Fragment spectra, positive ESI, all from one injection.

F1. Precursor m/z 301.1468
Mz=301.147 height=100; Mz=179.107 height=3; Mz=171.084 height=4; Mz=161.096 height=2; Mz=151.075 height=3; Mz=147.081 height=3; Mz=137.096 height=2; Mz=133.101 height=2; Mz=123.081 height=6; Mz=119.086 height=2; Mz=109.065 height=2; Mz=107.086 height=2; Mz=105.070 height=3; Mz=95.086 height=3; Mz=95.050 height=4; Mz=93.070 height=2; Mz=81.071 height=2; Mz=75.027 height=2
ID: By mass alone: 123.081 C8H11O+, 119.086 C9H11+, 109.065 C7H9O+, 107.086 C8H11+, 105.070 C8H9+, 95.086 C7H11+, 95.050 C6H7O+, 93.070 C7H9+, 81.071 C6H9+. It comes off at 3.5 min.

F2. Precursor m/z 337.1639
Mz=320.152 height=36; Mz=319.209 height=50; Mz=319.159 height=100; Mz=319.118 height=55; Mz=301.145 height=73 id=C18H21O4+; Mz=273.149 height=51 id=C17H21O3+; Mz=255.137 height=44; Mz=231.137 height=34; Mz=213.128 height=41 id=C15H17O+; Mz=203.106 height=33; Mz=199.112 height=38 id=C14H15O+; Mz=173.096 height=40 id=C12H13O+; Mz=161.096 height=33 id=C11H13O+; Mz=157.101 height=36 id=C12H13+; Mz=145.101 height=34 id=C11H13+; Mz=124.076 height=41; Mz=109.065 height=39 id=C7H9O+; Mz=105.070 height=33 id=C8H9+
ID: Ion C18H25O6+, likely [M+H]+ of C18H24O6; structure open. (p = 0.90). It comes off at 4.4 min.

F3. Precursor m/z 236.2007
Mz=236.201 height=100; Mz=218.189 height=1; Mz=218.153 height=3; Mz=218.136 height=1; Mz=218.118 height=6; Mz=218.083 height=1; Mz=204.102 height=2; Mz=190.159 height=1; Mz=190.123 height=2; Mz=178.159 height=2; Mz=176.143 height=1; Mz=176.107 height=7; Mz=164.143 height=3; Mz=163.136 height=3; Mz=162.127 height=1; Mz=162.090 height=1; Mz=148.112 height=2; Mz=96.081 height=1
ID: Best ion formula, uncertain: C15H26NO+. The call may need more than this one scan. It comes off at 3.1 min.

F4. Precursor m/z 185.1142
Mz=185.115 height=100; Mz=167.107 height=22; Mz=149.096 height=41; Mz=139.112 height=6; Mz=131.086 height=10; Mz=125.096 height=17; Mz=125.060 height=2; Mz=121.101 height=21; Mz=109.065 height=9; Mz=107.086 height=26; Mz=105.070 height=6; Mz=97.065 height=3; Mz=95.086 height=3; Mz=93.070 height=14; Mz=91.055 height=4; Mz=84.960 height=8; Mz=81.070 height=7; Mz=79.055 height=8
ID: By mass alone: 125.060 C7H9O2+. It comes off at 4.8 min.

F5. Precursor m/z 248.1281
Mz=248.128 height=100 id=C14H18NO3+ (precursor); Mz=230.155 height=6; Mz=230.118 height=89 id=C14H16NO2+; Mz=213.112 height=4; Mz=204.158 height=4; Mz=202.158 height=6; Mz=202.123 height=34 id=C13H16NO+; Mz=195.101 height=4 id=C11H15O3+; Mz=188.143 height=5; Mz=188.107 height=6 id=C12H14NO+; Mz=187.100 height=3; Mz=174.090 height=3; Mz=160.112 height=3; Mz=149.096 height=3; Mz=146.097 height=3; Mz=139.076 height=3; Mz=138.128 height=8; Mz=96.081 height=7 id=C6H10N+
ID: Ion C14H18NO3+, likely [M+H]+ of C14H17NO3; structure open. (p = 0.82). It comes off at 3.8 min.

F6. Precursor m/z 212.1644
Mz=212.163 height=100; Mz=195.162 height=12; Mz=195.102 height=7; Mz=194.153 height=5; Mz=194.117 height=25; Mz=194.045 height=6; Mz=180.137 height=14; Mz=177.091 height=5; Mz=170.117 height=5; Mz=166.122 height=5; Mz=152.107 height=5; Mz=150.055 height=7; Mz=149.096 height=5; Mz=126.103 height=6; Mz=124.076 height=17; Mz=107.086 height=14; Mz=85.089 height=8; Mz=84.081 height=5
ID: Neutral losses: C3H6 to 170.117, C2H6O to 166.122. By mass alone: 124.076 C7H10NO+, 107.086 C8H11+, 84.081 C5H10N+. Possible markers: 84.081 (lysine or pipecolate immonium). It comes off at 3.9 min.

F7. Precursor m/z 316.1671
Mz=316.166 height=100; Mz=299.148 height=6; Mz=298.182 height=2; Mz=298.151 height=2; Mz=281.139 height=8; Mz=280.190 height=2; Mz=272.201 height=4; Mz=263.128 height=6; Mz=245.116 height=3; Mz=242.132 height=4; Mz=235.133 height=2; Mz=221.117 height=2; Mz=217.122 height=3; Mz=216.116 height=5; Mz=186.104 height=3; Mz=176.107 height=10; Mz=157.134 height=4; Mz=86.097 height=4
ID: Reads as calcium adduct ion (CaC13H28N2O4+). (p = 0.51). It comes off at 4.1 min.

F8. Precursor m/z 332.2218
Mz=332.223 height=100 id=C20H30NO3+ (precursor); Mz=315.138 height=2; Mz=314.210 height=4; Mz=314.178 height=2; Mz=314.145 height=2; Mz=297.133 height=3; Mz=288.197 height=2 id=C18H26NO2+; Mz=288.151 height=2; Mz=286.148 height=1; Mz=279.124 height=2; Mz=233.118 height=1 id=C14H17O3+; Mz=173.130 height=1; Mz=125.097 height=1 id=C8H13O+; Mz=124.112 height=6 id=C8H14N+; Mz=124.076 height=2 id=C7H10NO+; Mz=107.086 height=2 id=C8H11+; Mz=96.081 height=2 id=C6H10N+; Mz=93.070 height=1 id=C7H9+
ID: Best ion formula, uncertain: C20H30NO3+. (p = 0.89). It comes off at 4.1 min.

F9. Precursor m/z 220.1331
Mz=220.133 height=100 id=C13H18NO2+ (precursor); Mz=202.160 height=2; Mz=202.123 height=59 id=C13H16NO+; Mz=202.072 height=3; Mz=192.088 height=3; Mz=178.060 height=2; Mz=174.128 height=9 id=C12H16N+; Mz=160.112 height=2 id=C11H14N+; Mz=159.104 height=4; Mz=143.070 height=2; Mz=115.076 height=6 id=C6H11O2+; Mz=97.065 height=5 id=C6H9O+
ID: Ion C13H18NO2+, likely [M+H]+ of C13H17NO2; structure open. (p = 0.89). It comes off at 3.2 min.

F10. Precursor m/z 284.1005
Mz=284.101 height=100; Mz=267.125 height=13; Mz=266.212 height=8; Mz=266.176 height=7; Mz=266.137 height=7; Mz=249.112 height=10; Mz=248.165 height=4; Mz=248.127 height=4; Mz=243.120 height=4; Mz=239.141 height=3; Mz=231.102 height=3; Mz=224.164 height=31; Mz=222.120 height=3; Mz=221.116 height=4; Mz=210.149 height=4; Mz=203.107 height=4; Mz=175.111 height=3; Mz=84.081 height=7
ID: The ion is C13H15N3NaO3+. Another ion of the same compound would help confirm this. It comes off at 3.9 min.

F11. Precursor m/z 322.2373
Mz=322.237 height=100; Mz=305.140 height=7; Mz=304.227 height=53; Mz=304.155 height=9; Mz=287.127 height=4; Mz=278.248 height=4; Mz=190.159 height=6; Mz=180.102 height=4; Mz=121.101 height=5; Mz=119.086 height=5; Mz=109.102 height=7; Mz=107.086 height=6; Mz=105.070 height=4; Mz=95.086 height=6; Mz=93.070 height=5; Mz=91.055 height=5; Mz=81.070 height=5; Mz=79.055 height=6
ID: The ion is C19H32NO3+. It comes off at 5.1 min.

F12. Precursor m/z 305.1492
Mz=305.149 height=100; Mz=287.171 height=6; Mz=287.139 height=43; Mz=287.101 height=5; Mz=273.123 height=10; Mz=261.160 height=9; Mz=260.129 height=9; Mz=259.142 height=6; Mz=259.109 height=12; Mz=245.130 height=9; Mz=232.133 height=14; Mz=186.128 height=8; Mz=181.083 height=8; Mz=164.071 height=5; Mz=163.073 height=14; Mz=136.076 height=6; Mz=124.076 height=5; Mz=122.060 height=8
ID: Best ion formula, uncertain: C16H21N2O4+. It comes off at 4.1 min.

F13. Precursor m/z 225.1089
Mz=225.112 height=18 id=C10H18NaO4+ (precursor); Mz=207.138 height=23; Mz=207.102 height=13; Mz=189.127 height=12; Mz=179.107 height=14; Mz=165.091 height=45 id=C10H13O2+; Mz=163.073 height=100 id=C8H12NaO2+; Mz=161.096 height=12; Mz=149.096 height=15 id=C10H13O+; Mz=147.080 height=17 id=C10H11O+; Mz=137.096 height=18 id=C9H13O+; Mz=123.081 height=30 id=C8H11O+; Mz=121.101 height=17; Mz=119.086 height=18 id=C9H11+; Mz=109.065 height=15 id=C7H9O+; Mz=107.086 height=17 id=C8H11+; Mz=99.044 height=13 id=C5H7O2+; Mz=95.086 height=12 id=C7H11+
ID: Best ion formula, uncertain: C10H18NaO4+. The call may need more than this one scan. (p = 0.51). It comes off at 4.9 min.

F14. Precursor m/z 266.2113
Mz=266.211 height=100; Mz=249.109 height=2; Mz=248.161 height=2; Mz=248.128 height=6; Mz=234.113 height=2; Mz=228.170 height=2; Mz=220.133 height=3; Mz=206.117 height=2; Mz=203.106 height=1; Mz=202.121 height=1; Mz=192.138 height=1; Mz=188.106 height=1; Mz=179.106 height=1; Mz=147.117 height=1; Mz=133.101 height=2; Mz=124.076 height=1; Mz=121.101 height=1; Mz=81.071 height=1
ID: Best ion formula, uncertain: C16H28NO2+. The call may need more than this one scan. It comes off at 4.9 min.

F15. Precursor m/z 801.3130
Mz=246.097 height=15 id=C10H16NO6+; Mz=242.103 height=4 id=C11H16NO5+; Mz=219.087 height=3; Mz=212.092 height=26 id=C10H14NO4+; Mz=187.060 height=3; Mz=186.076 height=8 id=C8H12NO4+; Mz=168.066 height=27 id=C8H10NO3+; Mz=144.066 height=9 id=C6H10NO3+; Mz=138.055 height=100 id=C7H8NO2+; Mz=134.081 height=9 id=C5H12NO3+; Mz=127.039 height=8 id=C6H7O3+; Mz=126.055 height=9 id=C6H8NO2+; Mz=116.071 height=38 id=C5H10NO2+; Mz=109.029 height=19 id=C6H5O2+; Mz=99.044 height=5 id=C5H7O2+; Mz=97.029 height=3; Mz=96.045 height=6 id=C5H6NO+; Mz=85.029 height=6 id=C4H5O2+
ID: Best ion formula, uncertain: C32H53N2O21+. (p = 0.65). It comes off at 3.3 min.

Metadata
Source given for the study: environmental samples
Mass spectrometer: Q Exactive
Study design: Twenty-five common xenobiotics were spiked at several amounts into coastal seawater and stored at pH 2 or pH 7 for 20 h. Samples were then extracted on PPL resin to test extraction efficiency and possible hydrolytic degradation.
Setting: coastal seawater pier
Time: 20 h
Dose: 100 ng
Treatment: xenobiotic mix spike
Material: seawater extracted on PPL resin
Storage ph: 7
Title: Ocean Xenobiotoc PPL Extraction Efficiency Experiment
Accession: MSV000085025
